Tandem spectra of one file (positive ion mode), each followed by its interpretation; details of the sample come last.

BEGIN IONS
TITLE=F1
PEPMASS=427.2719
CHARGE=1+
57.034 62 C3H5O+
57.070 340 C4H9+
71.086 319 C5H11+
85.101 130 C6H13+
89.060 999 C4H9O2+
90.063 75
107.070 53 C4H11O3+
133.086 183 C6H13O3+
134.090 42
142.938 67
151.096 260 C6H15O4+
324.326 187
END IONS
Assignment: [M+H]+ of C20H42O7S; probably 2-[2-(2-tetradecoxyethoxy)ethoxy]ethyl hydrogen sulfate, CCCCCCCCCCCCCCOCCOCCOCCOS(=O)(=O)O or a near isomer. Estimated probability 0.73. Eluted at 6.0 min.
Structure candidates for C20H42O7S [M+H]+, most likely first: 2-[2-(2-tetradecoxyethoxy)ethoxy]ethyl hydrogen sulfate, CCCCCCCCCCCCCCOCCOCCOCCOS(=O)(=O)O, p=0.73; other, p=0.27

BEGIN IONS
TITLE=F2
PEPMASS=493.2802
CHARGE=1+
57.034 223 C3H5O+
57.070 460 C4H9+
59.050 47 C3H7O+
71.086 592 C5H11+
75.045 139 C3H7O2+
87.045 71 C4H7O2+
89.060 999 C4H9O2+
101.060 125 C5H9O2+
107.070 50 C4H11O3+
119.070 72 C5H11O3+
133.086 247 C6H13O3+
177.112 86 C8H17O4+
195.123 61 C8H19O5+
413.323 743
END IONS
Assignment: Likely formula C22H46O8S ([M+Na]+, ion C22H46NaO8S+). Another ion of the same compound would help confirm this. Estimated probability 0.75. Eluted at 6.0 min.

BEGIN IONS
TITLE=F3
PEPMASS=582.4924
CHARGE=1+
57.034 211 C3H5O+
57.070 415 C4H9+
71.086 631 C5H11+
75.045 102 C3H7O2+
87.044 73 C4H7O2+
89.060 999
101.060 147 C5H9O2+
113.133 103 C8H17+
119.070 87 C5H11O3+
133.086 581
145.086 41 C7H13O3+
163.096 45 C7H15O4+
177.112 109
218.146 44
239.148 78
313.185 90
END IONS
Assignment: Tentatively CCCCCCCCCCCCCCCCCOCCOCCOCCOCCOCCOCCOCCO or a related isomer (C31H64O8, [M+NH4]+). Estimated probability 0.51. Eluted at 6.0 min.

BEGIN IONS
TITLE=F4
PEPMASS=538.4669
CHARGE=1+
57.034 222 C3H5O+
57.070 365 C4H9+
59.050 40 C3H7O+
71.086 520 C5H11+
75.045 111 C3H7O2+
87.044 63 C4H7O2+
89.060 999
101.060 137 C5H9O2+
113.133 62 C8H17+
119.070 79 C5H11O3+
133.086 360
177.112 137
195.122 104 C8H19O5+
269.159 170 C11H25O7+
END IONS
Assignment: Tentatively CCCCCCCCCCCCCCCCCOCCOCCOCCOCCOCCOCCO or a related isomer (C29H60O7, [M+NH4]+). Estimated probability 0.51. Eluted at 6.0 min.

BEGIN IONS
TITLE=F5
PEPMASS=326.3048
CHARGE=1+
55.055 31 C4H7+
56.050 33 C3H6N+
57.070 49 C4H9+
58.066 114 C3H8N+
68.050 73 C4H6N+
69.070 43 C5H9+
70.066 47 C4H8N+
71.086 33 C5H11+
74.061 42 C3H8NO+
83.086 39 C6H11+
86.060 726 C4H8NO+
240.268 45
278.284 49
296.294 182
298.310 212 C19H40NO+ (CO lost)
308.294 89
326.305 999 C20H40NO2+ (precursor)
END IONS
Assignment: Likely formula C20H39NO2 ([M+H]+, ion C20H40NO2+). Estimated probability 0.80. Eluted at 6.1 min.

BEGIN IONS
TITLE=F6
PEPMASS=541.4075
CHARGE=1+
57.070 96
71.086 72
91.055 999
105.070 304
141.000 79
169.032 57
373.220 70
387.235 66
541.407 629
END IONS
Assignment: Small ions: 105.070 C8H9+, 91.055 C7H7+, 71.086 C5H11+, 57.070 C4H9+. Possible markers: 91.055 (benzyl or tropylium). Formula: undetermined. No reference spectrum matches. Eluted at 6.1 min.

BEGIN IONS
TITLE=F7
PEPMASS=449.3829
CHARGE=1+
57.034 208 C3H5O+
57.071 465 C4H9+
59.050 54 C3H7O+
71.086 601 C5H11+
75.045 122 C3H7O2+
87.044 64 C4H7O2+
89.060 999
101.060 134 C5H9O2+
107.070 64 C4H11O3+
119.070 110 C5H11O3+
133.086 724
151.096 162 C6H15O4+
225.133 198 C9H21O6+
369.297 181
END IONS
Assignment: Likely formula C25H52O6 ([M+H]+, ion C25H53O6+). Estimated probability 0.86. Eluted at 6.1 min.

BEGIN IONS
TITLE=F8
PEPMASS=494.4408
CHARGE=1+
54.951 42
57.034 199 C3H5O+
57.070 522 C4H9+
59.050 40 C3H7O+
71.086 713 C5H11+
72.089 54
74.097 167
75.045 127 C3H7O2+
85.101 56 C6H13+
87.044 72 C4H7O2+
89.060 999
90.063 69
101.060 141 C5H9O2+
107.071 72 C4H11O3+
113.133 64 C8H17+
119.070 142 C5H11O3+
133.086 736
151.096 160 C6H15O4+
177.112 41
225.133 504 C9H21O6+
337.259 99 C17H37O6+
369.298 56
414.326 947
END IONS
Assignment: Tentatively CCCCCCCCCCCCCCCCCOCCOCCOCCOCCOCCO or a related isomer (C27H56O6, [M+NH4]+). Estimated probability 0.51. Eluted at 6.1 min.

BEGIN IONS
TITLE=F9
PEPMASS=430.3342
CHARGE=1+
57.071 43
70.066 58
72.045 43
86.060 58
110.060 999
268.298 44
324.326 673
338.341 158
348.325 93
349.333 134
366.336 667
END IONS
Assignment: Small ions: 110.060 C6H8NO+, 86.060 C4H8NO+. Formula: undetermined. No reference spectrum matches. Eluted at 6.1 min.

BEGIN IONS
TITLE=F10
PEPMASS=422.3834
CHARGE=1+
57.034 230 C3H5O+
57.071 481 C4H9+
59.050 53 C3H7O+
71.086 676 C5H11+
74.097 52
75.045 120 C3H7O2+
87.044 48 C4H7O2+
89.060 999
101.060 136 C5H9O2+
107.071 358 C4H11O3+
119.070 124 C5H11O3+
133.086 46
145.086 185 C7H13O3+
163.097 66 C7H15O4+
181.107 506 C7H17O5+
END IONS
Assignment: Best ion formula, uncertain: C23H52NO5+. Estimated probability 0.69. Eluted at 6.1 min.

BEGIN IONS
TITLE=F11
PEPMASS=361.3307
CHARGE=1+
57.034 569 C3H5O+
57.070 847 C4H9+
59.050 157 C3H7O+
71.086 925 C5H11+
75.045 262 C3H7O2+
89.060 999
101.060 634 C5H9O2+
119.070 268 C5H11O3+
137.081 678 C5H13O4+
END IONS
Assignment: Tentatively 1-hexadecoxy-3-(2-hydroxyethoxy)propan-2-ol, CCCCCCCCCCCCCCCCOCC(O)COCCO or a related isomer (C21H44O4, [M+H]+). Estimated probability 0.51. Eluted at 6.1 min.
Structure candidates for C21H44O4 [M+H]+, most likely first: 1-hexadecoxy-3-(2-hydroxyethoxy)propan-2-ol, CCCCCCCCCCCCCCCCOCC(O)COCCO, p=0.36; 3-(2-hexadecoxyethoxy)propane-1,2-diol, CCCCCCCCCCCCCCCCOCCOCC(O)CO, p=0.07; other, p=0.57

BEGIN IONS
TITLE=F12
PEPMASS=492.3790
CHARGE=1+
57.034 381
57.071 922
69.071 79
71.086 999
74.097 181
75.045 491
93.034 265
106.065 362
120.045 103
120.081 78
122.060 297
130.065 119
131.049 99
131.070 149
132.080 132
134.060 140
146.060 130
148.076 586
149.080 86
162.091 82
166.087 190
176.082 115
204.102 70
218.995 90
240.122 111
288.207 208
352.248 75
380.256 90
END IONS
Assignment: Small ions: 166.087 C9H12NO2+, 162.091 C10H12NO+, 148.076 C9H10NO+, 146.060 C9H8NO+, 134.060 C8H8NO+, 131.070 C6H11O3+, 131.049 C9H7O+, 130.065 C9H8N+, 122.060 C7H8NO+, 120.081 C8H10N+, 106.065 C7H8N+, 93.034 C6H5O+, 75.045 C3H7O2+, 74.097 C4H12N+, 71.086 C5H11+. Formula: undetermined. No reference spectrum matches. Eluted at 6.1 min.

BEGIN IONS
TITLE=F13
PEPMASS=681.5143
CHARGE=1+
57.034 406 C3H5O+
57.071 805 C4H9+
59.050 135 C3H7O+
69.070 132 C5H9+
71.086 999 C5H11+
73.029 48 C3H5O2+
73.065 94 C4H9O+
74.097 64
75.045 264 C3H7O2+
81.070 48 C6H9+
83.050 40 C5H7O+
85.065 60 C5H9O+
87.044 112 C4H7O2+
89.060 945 C4H9O2+
99.044 130 C5H7O2+
101.060 247 C5H9O2+
103.076 55 C5H11O2+
111.117 43 C8H15+
113.133 50 C8H17+
117.091 45 C6H13O2+
131.070 114 C6H11O3+
133.086 363 C6H13O3+
159.101 85 C8H15O3+
175.096 107 C8H15O4+
177.113 45 C8H17O4+
224.805 44
287.221 86
496.267 63
END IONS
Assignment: Best ion formula, uncertain: C36H73O11+. Estimated probability 0.63. Eluted at 6.1 min.

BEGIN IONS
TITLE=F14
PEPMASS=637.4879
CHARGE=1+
55.055 49 C4H7+
57.034 438 C3H5O+
57.071 723 C4H9+
59.050 113 C3H7O+
69.070 143 C5H9+
71.086 884 C5H11+
73.065 65 C4H9O+
75.045 271 C3H7O2+
83.050 50 C5H7O+
85.065 90 C5H9O+
87.044 123 C4H7O2+
89.060 999
99.044 123 C5H7O2+
101.060 231 C5H9O2+
103.076 64 C5H11O2+
107.071 40 C4H11O3+
113.132 57 C8H17+
129.055 60 C6H9O3+
131.070 134 C6H11O3+
133.086 329
159.101 91 C8H15O3+
175.096 165 C8H15O4+
177.112 67
287.221 83 C16H31O4+
END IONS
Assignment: Best ion formula, uncertain: C34H69O10+. Estimated probability 0.79. Eluted at 6.2 min.

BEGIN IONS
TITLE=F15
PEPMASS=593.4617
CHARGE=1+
55.055 41 C4H7+
57.034 487 C3H5O+
57.070 682 C4H9+
59.050 120 C3H7O+
69.070 114 C5H9+
71.086 873 C5H11+
73.065 56 C4H9O+
75.045 324 C3H7O2+
83.050 45 C5H7O+
85.065 88 C5H9O+
87.044 113 C4H7O2+
89.060 999
99.044 105 C5H7O2+
101.060 263 C5H9O2+
103.076 47 C5H11O2+
111.117 42 C8H15+
129.055 75 C6H9O3+
131.070 132 C6H11O3+
133.086 362
159.102 93 C8H15O3+
175.096 271 C8H15O4+
177.112 54
287.221 85
END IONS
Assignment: Best ion formula, uncertain: C32H65O9+. Estimated probability 0.77. Eluted at 6.2 min.

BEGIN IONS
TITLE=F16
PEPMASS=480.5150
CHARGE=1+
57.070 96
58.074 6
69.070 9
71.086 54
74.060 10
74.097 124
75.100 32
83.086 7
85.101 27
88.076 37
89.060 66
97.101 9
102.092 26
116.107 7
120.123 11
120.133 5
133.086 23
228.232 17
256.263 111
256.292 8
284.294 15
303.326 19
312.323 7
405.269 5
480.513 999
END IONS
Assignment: Small ions: 133.086 C6H13O3+, 102.092 C5H12NO+, 97.101 C7H13+, 89.060 C4H9O2+, 88.076 C4H10NO+, 85.101 C6H13+, 83.086 C6H11+, 74.097 C4H12N+, 74.060 C3H8NO+, 71.086 C5H11+, 69.070 C5H9+. Possible markers: 133.086 (polyethylene glycol unit), 89.060 (polyethylene glycol unit). Formula: undetermined. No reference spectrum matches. Eluted at 6.2 min.

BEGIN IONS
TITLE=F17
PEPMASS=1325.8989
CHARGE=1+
327.077 235 C11H21O7P2+
383.140 434 C15H29O7P2+
439.203 623 C19H37O7P2+
495.265 999 C23H45O7P2+
551.328 499
607.390 310
663.454 70
END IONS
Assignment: Tentatively Tris(2,4-di-tert-butylphenyl)phosphate, CC(C)(C)c1ccc(OP(=O)(Oc2ccc(C(C)(C)C)cc2C(C)(C)C)Oc2ccc(C(C)(C)C)cc2C(C)(C)C)c(C(C)(C)C)c1 (C42H63O4P, [2M+H]+). Another ion of the same compound would help confirm this. Estimated probability 0.53. Eluted at 6.2 min.

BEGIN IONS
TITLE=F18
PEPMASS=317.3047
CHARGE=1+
57.034 671 C3H5O+
57.070 904 C4H9+
71.086 999 C5H11+
75.045 614 C3H7O2+
93.055 827 C3H9O3+
END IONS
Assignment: Probably MG O-16:0, C19H40O3, as [M+H]+. Estimated probability 0.79. Eluted at 6.2 min.

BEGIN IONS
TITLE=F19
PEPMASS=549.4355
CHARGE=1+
57.034 484 C3H5O+
57.071 673 C4H9+
59.050 129 C3H7O+
69.070 106 C5H9+
71.086 820 C5H11+
73.065 44 C4H9O+
75.045 376 C3H7O2+
83.050 49 C5H7O+
85.065 80 C5H9O+
87.044 122 C4H7O2+
89.060 999
99.044 99 C5H7O2+
101.060 298 C5H9O2+
103.075 48 C5H11O2+
107.070 46 C4H11O3+
129.055 87 C6H9O3+
131.070 144 C6H11O3+
133.086 327
159.102 86 C8H15O3+
175.096 490 C8H15O4+
177.112 69
287.221 69
325.185 51
END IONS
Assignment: Likely formula C30H60O8 ([M+H]+, ion C30H61O8+). Estimated probability 0.83. Eluted at 6.2 min.

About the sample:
Species: Streptomyces sp.
Acquired on: Q Exactive HF
Project: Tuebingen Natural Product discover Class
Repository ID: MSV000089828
